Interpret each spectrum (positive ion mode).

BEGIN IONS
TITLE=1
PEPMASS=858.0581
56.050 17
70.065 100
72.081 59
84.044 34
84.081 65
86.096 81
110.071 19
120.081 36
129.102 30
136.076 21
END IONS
Low-mass fragments fit 136.076 C8H10NO+, 129.102 C6H13N2O+, 120.081 C8H10N+, 110.071 C5H8N3+, 86.096 C5H12N+, 84.081 C5H10N+, 84.044 C4H6NO+, 72.081 C4H10N+, 70.065 C4H8N+, 56.050 C3H6N+. No confident formula. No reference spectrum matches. Retention time: 4.9 min.

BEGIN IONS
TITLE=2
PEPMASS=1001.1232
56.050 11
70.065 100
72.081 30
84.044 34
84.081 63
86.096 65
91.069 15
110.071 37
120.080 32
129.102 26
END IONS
Low-mass fragments fit 129.102 C6H13N2O+, 120.080 C8H10N+, 110.071 C5H8N3+, 86.096 C5H12N+, 84.081 C5H10N+, 84.044 C4H6NO+, 72.081 C4H10N+, 70.065 C4H8N+, 56.050 C3H6N+. No confident formula. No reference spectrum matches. Retention time: 5.0 min.

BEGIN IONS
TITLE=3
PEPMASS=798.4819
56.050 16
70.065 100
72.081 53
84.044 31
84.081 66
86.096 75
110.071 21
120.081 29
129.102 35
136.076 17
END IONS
Low-mass fragments fit 136.076 C8H10NO+, 129.102 C6H13N2O+, 120.081 C8H10N+, 110.071 C5H8N3+, 86.096 C5H12N+, 84.081 C5H10N+, 84.044 C4H6NO+, 72.081 C4H10N+, 70.065 C4H8N+, 56.050 C3H6N+. No confident formula. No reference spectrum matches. Retention time: 5.0 min.

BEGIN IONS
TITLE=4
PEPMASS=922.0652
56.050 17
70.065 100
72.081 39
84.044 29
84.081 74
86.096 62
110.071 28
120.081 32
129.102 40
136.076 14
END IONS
Low-mass fragments fit 136.076 C8H10NO+, 129.102 C6H13N2O+, 120.081 C8H10N+, 110.071 C5H8N3+, 86.096 C5H12N+, 84.081 C5H10N+, 84.044 C4H6NO+, 72.081 C4H10N+, 70.065 C4H8N+, 56.050 C3H6N+. No confident formula. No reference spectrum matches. Retention time: 5.0 min.

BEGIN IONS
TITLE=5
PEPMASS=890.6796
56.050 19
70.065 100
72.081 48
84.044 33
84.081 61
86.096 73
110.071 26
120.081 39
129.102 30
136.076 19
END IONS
Low-mass fragments fit 136.076 C8H10NO+, 129.102 C6H13N2O+, 120.081 C8H10N+, 110.071 C5H8N3+, 86.096 C5H12N+, 84.081 C5H10N+, 84.044 C4H6NO+, 72.081 C4H10N+, 70.065 C4H8N+, 56.050 C3H6N+. No confident formula. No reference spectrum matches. Retention time: 5.0 min.

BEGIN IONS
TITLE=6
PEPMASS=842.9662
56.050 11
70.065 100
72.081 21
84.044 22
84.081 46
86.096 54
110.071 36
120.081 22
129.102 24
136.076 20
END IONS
Low-mass fragments fit 136.076 C8H10NO+, 129.102 C6H13N2O+, 120.081 C8H10N+, 110.071 C5H8N3+, 86.096 C5H12N+, 84.081 C5H10N+, 84.044 C4H6NO+, 72.081 C4H10N+, 70.065 C4H8N+, 56.050 C3H6N+. No confident formula. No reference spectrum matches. Retention time: 5.0 min.

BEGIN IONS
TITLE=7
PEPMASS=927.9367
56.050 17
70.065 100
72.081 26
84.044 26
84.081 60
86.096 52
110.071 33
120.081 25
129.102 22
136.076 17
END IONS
Low-mass fragments fit 136.076 C8H10NO+, 129.102 C6H13N2O+, 120.081 C8H10N+, 110.071 C5H8N3+, 86.096 C5H12N+, 84.081 C5H10N+, 84.044 C4H6NO+, 72.081 C4H10N+, 70.065 C4H8N+, 56.050 C3H6N+. No confident formula. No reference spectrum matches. Retention time: 5.1 min.

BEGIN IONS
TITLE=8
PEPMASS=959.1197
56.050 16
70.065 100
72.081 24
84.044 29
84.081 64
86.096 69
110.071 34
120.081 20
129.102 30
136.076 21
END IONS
Low-mass fragments fit 136.076 C8H10NO+, 129.102 C6H13N2O+, 120.081 C8H10N+, 110.071 C5H8N3+, 86.096 C5H12N+, 84.081 C5H10N+, 84.044 C4H6NO+, 72.081 C4H10N+, 70.065 C4H8N+, 56.050 C3H6N+. No confident formula. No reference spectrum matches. Retention time: 5.1 min.

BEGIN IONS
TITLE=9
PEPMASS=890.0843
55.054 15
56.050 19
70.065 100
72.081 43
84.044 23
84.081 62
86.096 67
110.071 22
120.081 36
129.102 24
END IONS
Low-mass fragments fit 129.102 C6H13N2O+, 120.081 C8H10N+, 110.071 C5H8N3+, 86.096 C5H12N+, 84.081 C5H10N+, 84.044 C4H6NO+, 72.081 C4H10N+, 70.065 C4H8N+, 56.050 C3H6N+, 55.054 C4H7+. No confident formula. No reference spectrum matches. Retention time: 5.1 min.

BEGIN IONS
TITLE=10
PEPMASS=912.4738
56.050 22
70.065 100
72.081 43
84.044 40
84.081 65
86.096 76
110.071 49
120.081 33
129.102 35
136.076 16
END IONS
Low-mass fragments fit 136.076 C8H10NO+, 129.102 C6H13N2O+, 120.081 C8H10N+, 110.071 C5H8N3+, 86.096 C5H12N+, 84.081 C5H10N+, 84.044 C4H6NO+, 72.081 C4H10N+, 70.065 C4H8N+, 56.050 C3H6N+. No confident formula. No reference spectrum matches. Retention time: 5.1 min.

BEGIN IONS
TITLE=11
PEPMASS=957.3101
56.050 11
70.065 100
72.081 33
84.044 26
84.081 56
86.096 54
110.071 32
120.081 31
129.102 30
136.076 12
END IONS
Low-mass fragments fit 136.076 C8H10NO+, 129.102 C6H13N2O+, 120.081 C8H10N+, 110.071 C5H8N3+, 86.096 C5H12N+, 84.081 C5H10N+, 84.044 C4H6NO+, 72.081 C4H10N+, 70.065 C4H8N+, 56.050 C3H6N+. No confident formula. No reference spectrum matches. Retention time: 5.1 min.

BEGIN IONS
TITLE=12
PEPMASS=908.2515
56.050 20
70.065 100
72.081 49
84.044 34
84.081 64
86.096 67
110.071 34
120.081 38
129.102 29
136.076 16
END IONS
Low-mass fragments fit 136.076 C8H10NO+, 129.102 C6H13N2O+, 120.081 C8H10N+, 110.071 C5H8N3+, 86.096 C5H12N+, 84.081 C5H10N+, 84.044 C4H6NO+, 72.081 C4H10N+, 70.065 C4H8N+, 56.050 C3H6N+. No confident formula. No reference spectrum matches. Retention time: 5.2 min.

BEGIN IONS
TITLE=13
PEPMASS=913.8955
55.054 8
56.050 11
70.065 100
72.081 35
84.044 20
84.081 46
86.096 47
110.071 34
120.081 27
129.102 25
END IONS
Low-mass fragments fit 129.102 C6H13N2O+, 120.081 C8H10N+, 110.071 C5H8N3+, 86.096 C5H12N+, 84.081 C5H10N+, 84.044 C4H6NO+, 72.081 C4H10N+, 70.065 C4H8N+, 56.050 C3H6N+, 55.054 C4H7+. No confident formula. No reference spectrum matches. Retention time: 5.2 min.

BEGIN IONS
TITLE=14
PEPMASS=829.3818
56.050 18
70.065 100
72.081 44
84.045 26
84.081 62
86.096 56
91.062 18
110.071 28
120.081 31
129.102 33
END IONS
Low-mass fragments fit 129.102 C6H13N2O+, 120.081 C8H10N+, 110.071 C5H8N3+, 86.096 C5H12N+, 84.081 C5H10N+, 84.045 C4H6NO+, 72.081 C4H10N+, 70.065 C4H8N+, 56.050 C3H6N+. No confident formula. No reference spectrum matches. Retention time: 5.2 min.

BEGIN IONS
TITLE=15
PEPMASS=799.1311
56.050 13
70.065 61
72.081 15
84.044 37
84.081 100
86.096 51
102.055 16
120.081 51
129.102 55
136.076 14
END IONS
Low-mass fragments fit 136.076 C8H10NO+, 129.102 C6H13N2O+, 120.081 C8H10N+, 102.055 C4H8NO2+, 86.096 C5H12N+, 84.081 C5H10N+, 84.044 C4H6NO+, 72.081 C4H10N+, 70.065 C4H8N+, 56.050 C3H6N+. No confident formula. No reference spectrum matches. Retention time: 5.2 min.

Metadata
Source: Mus musculus
MS platform: Q Exactive
Genotype: wild type
Material: kidney
Extract: 70% methanol
Data set: BAAT knockout mouse metabolome
